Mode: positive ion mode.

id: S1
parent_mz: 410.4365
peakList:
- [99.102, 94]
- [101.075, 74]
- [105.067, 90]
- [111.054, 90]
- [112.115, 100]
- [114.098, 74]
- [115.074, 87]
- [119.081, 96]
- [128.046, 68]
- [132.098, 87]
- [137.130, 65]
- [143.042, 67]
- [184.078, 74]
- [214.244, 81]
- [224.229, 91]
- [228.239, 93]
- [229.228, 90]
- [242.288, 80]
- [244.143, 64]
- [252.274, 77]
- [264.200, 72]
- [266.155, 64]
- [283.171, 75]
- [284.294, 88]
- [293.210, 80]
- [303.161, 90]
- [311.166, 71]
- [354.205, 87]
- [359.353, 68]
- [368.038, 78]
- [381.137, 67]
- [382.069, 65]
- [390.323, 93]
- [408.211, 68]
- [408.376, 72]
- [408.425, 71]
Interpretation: Ion formula probably C27H56NO+. A better scan would help confirm this. Some main peaks are unassigned, so the spectrum may be mixed. Eluted at 11.6 min.

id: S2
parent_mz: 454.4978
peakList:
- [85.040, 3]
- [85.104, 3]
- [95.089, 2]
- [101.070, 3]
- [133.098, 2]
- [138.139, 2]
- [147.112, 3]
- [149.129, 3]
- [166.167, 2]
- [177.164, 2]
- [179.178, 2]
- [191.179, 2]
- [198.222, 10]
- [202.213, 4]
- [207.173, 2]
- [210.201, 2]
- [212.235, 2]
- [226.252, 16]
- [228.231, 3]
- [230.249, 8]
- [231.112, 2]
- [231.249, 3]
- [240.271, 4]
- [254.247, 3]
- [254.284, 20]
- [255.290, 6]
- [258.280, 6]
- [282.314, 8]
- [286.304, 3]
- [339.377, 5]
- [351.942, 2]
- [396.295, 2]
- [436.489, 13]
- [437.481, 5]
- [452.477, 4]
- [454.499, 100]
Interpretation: Ion formula probably C30H64NO+. Eluted at 11.7 min.

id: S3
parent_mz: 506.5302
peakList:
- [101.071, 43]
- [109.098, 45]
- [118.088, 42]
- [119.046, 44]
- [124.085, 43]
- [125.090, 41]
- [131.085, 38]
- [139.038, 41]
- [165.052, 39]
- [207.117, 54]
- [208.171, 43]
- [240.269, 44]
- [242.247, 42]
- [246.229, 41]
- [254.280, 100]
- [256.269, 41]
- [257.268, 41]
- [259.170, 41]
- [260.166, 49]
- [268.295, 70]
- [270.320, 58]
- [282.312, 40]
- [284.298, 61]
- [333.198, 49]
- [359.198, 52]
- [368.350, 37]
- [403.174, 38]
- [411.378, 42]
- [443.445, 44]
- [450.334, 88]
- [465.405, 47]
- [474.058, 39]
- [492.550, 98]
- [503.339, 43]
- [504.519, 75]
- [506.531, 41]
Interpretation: Ion formula probably C34H68NO+. Some main peaks are unassigned, so the spectrum may be mixed. Eluted at 11.9 min.

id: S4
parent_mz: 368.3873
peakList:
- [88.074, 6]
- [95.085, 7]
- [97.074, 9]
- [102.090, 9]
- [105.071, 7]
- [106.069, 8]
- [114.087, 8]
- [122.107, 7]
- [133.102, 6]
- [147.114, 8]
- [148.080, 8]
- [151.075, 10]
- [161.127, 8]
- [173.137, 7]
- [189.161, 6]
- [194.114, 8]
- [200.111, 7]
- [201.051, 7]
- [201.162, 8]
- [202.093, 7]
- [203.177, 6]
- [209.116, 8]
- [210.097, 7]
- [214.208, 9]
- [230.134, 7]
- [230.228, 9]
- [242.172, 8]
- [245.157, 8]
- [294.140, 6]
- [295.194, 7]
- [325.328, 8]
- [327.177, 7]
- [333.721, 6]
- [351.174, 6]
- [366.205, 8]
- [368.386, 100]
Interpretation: Ion formula probably C24H50NO+. A better scan would help confirm this. Eluted at 11.9 min.

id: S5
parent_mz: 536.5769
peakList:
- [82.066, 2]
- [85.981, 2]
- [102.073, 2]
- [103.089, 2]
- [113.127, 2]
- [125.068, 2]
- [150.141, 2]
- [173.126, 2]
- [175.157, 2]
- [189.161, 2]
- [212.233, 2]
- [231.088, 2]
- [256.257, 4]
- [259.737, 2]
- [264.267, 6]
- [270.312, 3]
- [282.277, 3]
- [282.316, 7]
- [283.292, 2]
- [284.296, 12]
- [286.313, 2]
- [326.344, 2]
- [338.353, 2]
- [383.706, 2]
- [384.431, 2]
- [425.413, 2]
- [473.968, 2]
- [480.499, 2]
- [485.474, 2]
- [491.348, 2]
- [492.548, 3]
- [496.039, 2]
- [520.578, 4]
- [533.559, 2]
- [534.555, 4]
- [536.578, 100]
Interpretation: Ion formula probably C36H74NO+. Eluted at 12.0 min.

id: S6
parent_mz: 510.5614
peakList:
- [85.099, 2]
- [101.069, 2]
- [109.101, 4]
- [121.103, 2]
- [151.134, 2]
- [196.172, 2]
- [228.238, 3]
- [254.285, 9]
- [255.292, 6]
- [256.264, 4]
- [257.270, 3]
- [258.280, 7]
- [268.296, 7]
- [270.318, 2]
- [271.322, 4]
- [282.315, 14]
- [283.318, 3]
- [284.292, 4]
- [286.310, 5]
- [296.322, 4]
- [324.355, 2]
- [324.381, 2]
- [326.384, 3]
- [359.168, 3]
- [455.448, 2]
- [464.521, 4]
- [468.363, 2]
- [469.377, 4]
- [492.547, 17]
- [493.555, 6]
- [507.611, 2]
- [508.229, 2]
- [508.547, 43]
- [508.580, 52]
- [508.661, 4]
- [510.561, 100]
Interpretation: Ion formula probably C34H72NO+. Eluted at 12.0 min.

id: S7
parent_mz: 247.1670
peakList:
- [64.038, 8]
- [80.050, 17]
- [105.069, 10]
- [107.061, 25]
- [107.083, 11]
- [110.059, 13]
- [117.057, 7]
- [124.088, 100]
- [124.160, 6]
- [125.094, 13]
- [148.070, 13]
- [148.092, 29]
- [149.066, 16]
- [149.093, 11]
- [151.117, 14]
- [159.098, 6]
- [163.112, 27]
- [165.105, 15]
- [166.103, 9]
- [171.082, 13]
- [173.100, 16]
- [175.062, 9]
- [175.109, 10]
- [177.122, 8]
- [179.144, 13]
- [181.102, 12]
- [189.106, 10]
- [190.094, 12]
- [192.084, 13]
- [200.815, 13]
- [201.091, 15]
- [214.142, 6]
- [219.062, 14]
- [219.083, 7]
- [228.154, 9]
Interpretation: Ion formula probably C12H19N6+. This spectrum alone may not be enough to confirm it. Eluted at 12.0 min.

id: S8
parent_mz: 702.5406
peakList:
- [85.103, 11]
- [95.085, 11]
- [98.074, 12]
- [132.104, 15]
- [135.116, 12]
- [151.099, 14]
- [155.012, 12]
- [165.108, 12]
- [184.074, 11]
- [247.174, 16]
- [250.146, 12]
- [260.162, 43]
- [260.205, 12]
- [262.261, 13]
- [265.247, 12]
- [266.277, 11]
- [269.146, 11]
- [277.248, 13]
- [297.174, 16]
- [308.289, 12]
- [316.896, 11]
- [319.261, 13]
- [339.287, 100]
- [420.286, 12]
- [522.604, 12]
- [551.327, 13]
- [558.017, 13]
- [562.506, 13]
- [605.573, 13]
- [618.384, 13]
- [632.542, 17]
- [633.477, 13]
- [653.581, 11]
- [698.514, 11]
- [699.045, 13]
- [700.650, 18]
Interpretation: Tentatively the lipid PA O-36:3 (C39H73O7P, [M+NH4]+). Eluted at 12.1 min.

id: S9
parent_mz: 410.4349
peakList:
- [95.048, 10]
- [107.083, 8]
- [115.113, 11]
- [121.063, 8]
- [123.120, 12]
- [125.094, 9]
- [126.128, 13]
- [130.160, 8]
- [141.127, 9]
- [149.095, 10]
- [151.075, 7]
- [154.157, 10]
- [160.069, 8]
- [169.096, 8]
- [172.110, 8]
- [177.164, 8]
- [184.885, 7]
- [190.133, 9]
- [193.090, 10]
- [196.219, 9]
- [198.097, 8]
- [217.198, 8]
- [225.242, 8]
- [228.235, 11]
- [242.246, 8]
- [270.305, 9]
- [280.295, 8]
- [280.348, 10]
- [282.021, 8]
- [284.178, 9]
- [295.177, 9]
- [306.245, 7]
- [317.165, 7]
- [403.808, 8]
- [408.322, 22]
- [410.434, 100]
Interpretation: Ion formula probably C27H56NO+. A better scan would help confirm this. Eluted at 12.1 min.

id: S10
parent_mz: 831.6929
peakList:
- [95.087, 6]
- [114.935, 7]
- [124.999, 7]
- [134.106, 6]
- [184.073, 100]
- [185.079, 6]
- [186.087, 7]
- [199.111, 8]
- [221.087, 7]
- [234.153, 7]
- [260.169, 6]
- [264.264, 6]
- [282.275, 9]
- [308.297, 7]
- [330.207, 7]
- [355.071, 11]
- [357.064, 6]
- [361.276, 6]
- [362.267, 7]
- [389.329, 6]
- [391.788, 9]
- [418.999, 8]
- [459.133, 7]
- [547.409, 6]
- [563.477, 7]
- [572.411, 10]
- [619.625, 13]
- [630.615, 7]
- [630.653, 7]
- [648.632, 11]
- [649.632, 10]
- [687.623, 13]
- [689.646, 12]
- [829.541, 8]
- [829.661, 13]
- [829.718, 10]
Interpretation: Ion formula probably C47H96N2O7P+. Eluted at 12.2 min.
Assigned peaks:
  649.632 C46H81O+
  630.653 C43H84NO+
  630.615 C42H80NO2+
  563.477 C32H68O5P+
  547.409 C30H60O6P+
  362.267 C22H36NO3+
  330.207 C20H28NO3+
  308.297 C20H38NO+
  199.111 C14H15O+
  184.073 C5H15NO4P+
  124.999 C4HN2O3+

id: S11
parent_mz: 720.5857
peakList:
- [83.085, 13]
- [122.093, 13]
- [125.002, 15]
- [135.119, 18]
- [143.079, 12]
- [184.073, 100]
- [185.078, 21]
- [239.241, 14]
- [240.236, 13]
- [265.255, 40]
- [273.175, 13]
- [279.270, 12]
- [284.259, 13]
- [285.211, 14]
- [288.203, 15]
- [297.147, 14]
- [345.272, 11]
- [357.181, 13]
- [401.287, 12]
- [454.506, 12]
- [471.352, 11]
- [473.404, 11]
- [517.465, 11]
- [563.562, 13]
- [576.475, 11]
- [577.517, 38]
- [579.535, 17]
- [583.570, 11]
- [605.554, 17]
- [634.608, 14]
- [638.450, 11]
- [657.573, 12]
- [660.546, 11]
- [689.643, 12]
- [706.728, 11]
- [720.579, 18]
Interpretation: Ion formula probably C40H83NO7P+. A better scan would help confirm this. Eluted at 12.2 min.

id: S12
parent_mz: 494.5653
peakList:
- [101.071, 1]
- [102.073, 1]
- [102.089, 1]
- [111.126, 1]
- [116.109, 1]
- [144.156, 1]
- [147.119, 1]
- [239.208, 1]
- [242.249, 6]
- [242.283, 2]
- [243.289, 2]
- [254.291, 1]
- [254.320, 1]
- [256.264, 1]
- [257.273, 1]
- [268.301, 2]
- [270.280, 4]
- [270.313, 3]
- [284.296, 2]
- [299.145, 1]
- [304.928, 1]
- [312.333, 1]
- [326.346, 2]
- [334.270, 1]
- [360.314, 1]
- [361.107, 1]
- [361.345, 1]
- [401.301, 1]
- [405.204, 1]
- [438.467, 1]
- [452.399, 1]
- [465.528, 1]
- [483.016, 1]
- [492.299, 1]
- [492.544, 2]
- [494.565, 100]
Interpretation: Ion formula probably C34H72N+. Eluted at 12.2 min.

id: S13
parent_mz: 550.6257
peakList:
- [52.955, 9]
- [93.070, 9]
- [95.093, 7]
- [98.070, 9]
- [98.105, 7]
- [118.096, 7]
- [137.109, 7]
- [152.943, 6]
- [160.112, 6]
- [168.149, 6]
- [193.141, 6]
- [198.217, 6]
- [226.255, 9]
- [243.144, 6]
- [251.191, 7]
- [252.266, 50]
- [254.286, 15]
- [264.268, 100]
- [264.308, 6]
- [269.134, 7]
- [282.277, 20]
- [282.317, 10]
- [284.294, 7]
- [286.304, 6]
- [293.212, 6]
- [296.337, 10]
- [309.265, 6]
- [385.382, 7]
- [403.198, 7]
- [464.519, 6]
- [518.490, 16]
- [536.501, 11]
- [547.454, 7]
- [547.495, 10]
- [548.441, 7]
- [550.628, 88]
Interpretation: Ion formula probably C38H80N+. A better scan would help confirm this. Eluted at 12.2 min.

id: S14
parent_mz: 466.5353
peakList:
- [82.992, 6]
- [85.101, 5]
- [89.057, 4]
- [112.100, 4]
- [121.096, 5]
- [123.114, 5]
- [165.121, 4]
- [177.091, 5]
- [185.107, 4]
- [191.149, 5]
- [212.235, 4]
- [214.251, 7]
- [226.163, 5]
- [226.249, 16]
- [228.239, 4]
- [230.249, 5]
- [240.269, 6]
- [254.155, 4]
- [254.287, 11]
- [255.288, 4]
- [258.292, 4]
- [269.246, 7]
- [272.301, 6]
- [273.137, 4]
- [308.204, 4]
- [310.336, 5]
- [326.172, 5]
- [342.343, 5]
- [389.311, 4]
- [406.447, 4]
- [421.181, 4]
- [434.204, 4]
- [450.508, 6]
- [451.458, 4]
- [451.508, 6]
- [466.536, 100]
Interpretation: Ion formula probably C32H68N+. Eluted at 12.3 min.

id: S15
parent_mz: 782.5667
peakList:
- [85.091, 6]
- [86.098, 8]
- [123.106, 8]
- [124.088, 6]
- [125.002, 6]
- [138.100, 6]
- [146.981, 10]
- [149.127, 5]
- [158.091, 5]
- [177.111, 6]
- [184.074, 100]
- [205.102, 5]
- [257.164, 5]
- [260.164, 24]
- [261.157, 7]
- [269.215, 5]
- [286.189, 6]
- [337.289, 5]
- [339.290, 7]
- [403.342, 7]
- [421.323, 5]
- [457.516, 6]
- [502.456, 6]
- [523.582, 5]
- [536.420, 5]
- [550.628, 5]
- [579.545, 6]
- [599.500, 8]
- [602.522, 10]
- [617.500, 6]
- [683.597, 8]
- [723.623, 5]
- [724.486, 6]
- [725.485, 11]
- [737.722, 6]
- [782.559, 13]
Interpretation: Ion C44H81NO8P+, likely [M+H]+ of C44H80NO8P; structure open. Likely class: Glycerophospholipids. Eluted at 12.4 min.
Assigned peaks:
  724.486 C40H71NO8P+ (loss of C4H10)
  599.500 C39H67O4+
  536.420 C32H59NO3P+
  523.582 C36H75O+
  403.342 C23H47O5+
  339.290 C21H39O3+
  337.289 C25H37+
  260.164 C16H22NO2+
  205.102 C16H13+
  184.074 C5H15NO4P+

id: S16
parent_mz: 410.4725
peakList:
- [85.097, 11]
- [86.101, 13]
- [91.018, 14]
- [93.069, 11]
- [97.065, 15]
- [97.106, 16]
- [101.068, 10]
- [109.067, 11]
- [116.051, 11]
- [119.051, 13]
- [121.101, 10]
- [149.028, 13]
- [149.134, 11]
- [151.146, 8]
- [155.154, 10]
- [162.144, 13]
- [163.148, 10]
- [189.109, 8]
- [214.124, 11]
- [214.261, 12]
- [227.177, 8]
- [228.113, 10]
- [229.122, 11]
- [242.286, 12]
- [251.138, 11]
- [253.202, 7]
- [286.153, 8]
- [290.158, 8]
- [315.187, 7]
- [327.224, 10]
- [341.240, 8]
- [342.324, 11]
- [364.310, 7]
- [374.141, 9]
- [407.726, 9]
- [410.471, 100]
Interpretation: Ion formula probably C28H60N+. A better scan would help confirm this. Some main peaks are unassigned, so the spectrum may be mixed. Eluted at 12.7 min.

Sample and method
Source given for the study: Pseudomonas aeruginosa group
Acquired on: maXis
Setting: pH 5
Material: sputum culture in artificial CF medium
Health: cystic fibrosis
Data set: WinCF pH Experiments
Repository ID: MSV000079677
